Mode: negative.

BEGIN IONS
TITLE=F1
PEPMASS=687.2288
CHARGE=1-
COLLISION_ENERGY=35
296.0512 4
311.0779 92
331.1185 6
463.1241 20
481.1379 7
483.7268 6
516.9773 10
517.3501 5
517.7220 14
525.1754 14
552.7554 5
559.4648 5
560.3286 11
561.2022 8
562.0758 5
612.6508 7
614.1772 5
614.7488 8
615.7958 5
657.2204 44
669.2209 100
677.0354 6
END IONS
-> Ion formula probably C34H39O15-. tR 47.6 min.
Annotated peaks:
m/z 311.0779 C14H15O8-
m/z 331.1185 C18H19O6-
m/z 463.1241 C22H23O11-
m/z 525.1754 C28H29O10- (loss of C6H10O5)
m/z 657.2204 C33H37O14- (loss of CH2O)
m/z 669.2209 C34H37O14- (loss of H2O)

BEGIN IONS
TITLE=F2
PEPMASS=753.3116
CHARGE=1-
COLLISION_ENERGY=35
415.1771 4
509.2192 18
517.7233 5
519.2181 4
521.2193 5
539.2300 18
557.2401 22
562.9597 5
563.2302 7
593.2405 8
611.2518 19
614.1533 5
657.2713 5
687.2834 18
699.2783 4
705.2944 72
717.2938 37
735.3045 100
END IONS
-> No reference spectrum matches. Candidate ion formulas, none certain: C40H49O14- 0.85; C28H53N2O21- 0.09. If right, neutral C40H50O14, [M-H]-. Under C40H49O14-: main product ions: 735.3045 C40H47O13-, 717.2938 C40H45O12-, 705.2944 C39H45O12-, 699.2783 C40H43O11-, 687.2834 C39H43O11-, 657.2713 C38H41O10-, 611.2518 C33H39O11-, 593.2405 C33H37O10-, 563.2302 C32H35O9-, 557.2401 C30H37O10-, 539.2300 C30H35O9-, 521.2193 C30H33O8-, 509.2192 C29H33O8-, 415.1771 C23H27O7-. tR 49.8 min.

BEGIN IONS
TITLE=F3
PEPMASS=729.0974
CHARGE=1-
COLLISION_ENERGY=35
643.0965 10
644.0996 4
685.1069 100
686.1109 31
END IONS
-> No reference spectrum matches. Formula: undetermined. Mass differences fit CO2 to 685.1069, C3H2O3 to 643.0965. tR 49.0 min.

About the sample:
Listed for the study as a whole: Petroselinum crispum, blank sample
Acquired on: LTQ-FT (Thermo Fisher Scientific)
Sample metadata: treatment: cultivation shelf grown; tissue: root; cultivar: Paramount
Data set: LC-MS analysis of parsley
Repository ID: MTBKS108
